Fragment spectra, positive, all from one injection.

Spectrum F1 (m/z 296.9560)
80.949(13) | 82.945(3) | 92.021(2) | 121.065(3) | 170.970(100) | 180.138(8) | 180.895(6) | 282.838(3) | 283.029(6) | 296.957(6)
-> Likely inorganic or metal-containing ion. Estimated probability 0.65. It comes off at 41 s.

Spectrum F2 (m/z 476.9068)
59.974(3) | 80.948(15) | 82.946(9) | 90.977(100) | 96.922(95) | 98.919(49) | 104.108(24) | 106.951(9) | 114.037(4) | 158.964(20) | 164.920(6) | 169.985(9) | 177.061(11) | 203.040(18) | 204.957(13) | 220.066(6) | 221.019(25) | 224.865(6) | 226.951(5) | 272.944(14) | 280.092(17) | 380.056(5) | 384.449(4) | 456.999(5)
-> Likely inorganic or metal-containing ion. Estimated probability 0.80. It comes off at 35 s.

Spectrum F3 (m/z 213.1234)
58.066(4) | 59.074(4) | 70.066(15) "C4H8N+" | 76.076(80) "C3H10NO+" | 94.066(29) "C6H8N+" | 96.922(3) | 116.071(3) | 138.055(100) "C7H8NO2+ loss of C3H9NO" | 213.124(3) "precursor"
-> Best ion formula, uncertain: C10H17N2O3+. Another ion of the same compound would help confirm this. Estimated probability 0.84. It comes off at 39 s.

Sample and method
Organism or sample type: Chondrus crispus
MS platform: Q Exactive HF
Preparation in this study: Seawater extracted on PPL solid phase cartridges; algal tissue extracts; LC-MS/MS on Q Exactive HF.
Study design: Non-targeted LC-MS/MS of dissolved organic matter from kelp forest seawater (solid phase extracts) and of algal extracts from two sites. Water was sampled at benthos and mid-water positions along a series of numbered positions.
Material: algal tissue extract
Setting: kelp forest site 2
Dataset: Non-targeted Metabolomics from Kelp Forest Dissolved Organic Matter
